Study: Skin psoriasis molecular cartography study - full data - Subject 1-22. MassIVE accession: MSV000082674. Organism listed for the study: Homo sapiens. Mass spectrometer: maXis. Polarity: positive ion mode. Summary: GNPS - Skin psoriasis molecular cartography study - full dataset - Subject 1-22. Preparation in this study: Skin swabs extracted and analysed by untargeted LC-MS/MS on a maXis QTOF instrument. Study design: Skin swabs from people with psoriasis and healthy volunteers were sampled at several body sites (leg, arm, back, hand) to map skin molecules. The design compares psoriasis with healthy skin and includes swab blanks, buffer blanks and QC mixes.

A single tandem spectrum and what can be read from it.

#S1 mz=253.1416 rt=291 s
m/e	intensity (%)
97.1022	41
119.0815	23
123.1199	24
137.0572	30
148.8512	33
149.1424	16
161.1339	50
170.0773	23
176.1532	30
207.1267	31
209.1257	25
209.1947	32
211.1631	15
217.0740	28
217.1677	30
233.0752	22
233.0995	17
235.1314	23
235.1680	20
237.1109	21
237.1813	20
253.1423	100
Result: Ion formula probably C12H22NaO4+. This ion alone may not settle the call. Much of the strong signal is not assigned to this ion.
